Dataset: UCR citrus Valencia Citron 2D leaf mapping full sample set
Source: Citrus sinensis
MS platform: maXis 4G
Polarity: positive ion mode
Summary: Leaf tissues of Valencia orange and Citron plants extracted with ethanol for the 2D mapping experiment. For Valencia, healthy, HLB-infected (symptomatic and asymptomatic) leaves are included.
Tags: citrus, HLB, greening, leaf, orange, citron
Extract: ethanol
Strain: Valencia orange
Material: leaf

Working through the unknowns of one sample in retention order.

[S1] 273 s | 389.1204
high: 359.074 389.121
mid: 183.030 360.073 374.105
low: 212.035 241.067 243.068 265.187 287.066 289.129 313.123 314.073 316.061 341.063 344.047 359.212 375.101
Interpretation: C20H21O8+; most likely C20H20O8 as [M+H]+. No structure assigned. This scan alone may not settle the call.
Fragment ions: 341.063: C18H13O7+; 359.074: C18H15O8+; 389.121: C20H21O8+ precursor

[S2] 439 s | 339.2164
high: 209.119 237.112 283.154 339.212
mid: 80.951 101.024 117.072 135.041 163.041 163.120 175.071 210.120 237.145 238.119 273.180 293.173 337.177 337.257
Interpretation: Losses from the precursor: C2H6O to 293.173, C4H8 to 283.154.

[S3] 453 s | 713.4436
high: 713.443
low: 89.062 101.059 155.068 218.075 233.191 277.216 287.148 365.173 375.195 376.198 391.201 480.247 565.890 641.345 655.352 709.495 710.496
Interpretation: Best ion formula, uncertain: C36H66NaO12+.
Possible structures for C36H66O12 [M+Na]+ (probability): Octoxynol-11, CC(C)(C)CC(C)(C)c1ccc(OCCOCCOCCOCCOCCOCCOCCOCCOCCOCCOCCO)cc1: 22%; CCCCCCCCc1ccc(OCCOCCOCCOCCOCCOCCOCCOCCOCCOCCOCCO)cc1: 4%; something else: 74%
Fragment ions: 101.059: C5H9O2+; 233.191: C16H25O+; 277.216: C18H29O2+; 641.345: C31H54NaO12+; 713.443: C36H66NaO12+ precursor

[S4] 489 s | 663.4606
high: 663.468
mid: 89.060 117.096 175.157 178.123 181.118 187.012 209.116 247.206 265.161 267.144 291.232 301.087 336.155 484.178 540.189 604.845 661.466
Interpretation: Best ion formula, uncertain: C35H65O11+. What was isolated is the M+2 isotope of that ion.

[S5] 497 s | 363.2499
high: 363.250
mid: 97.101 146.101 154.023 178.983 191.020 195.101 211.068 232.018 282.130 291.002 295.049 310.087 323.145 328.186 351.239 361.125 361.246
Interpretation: Best ion formula, uncertain: C22H35O4+. This scan alone may not settle the call.

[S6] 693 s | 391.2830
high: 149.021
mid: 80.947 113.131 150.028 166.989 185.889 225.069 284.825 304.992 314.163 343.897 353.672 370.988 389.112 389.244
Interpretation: Best ion formula, uncertain: C24H39O4+. Some main peaks are unassigned, so the spectrum may be mixed.

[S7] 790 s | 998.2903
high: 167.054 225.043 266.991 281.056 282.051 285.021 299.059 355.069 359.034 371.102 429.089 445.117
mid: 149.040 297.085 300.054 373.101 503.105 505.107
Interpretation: Reads as siloxane background ion. This scan alone may not settle the call.

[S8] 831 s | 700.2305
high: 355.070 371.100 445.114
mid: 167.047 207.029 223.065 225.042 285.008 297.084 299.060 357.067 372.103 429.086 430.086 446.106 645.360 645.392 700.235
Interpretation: Reads as siloxane background ion. This scan alone may not settle the call.
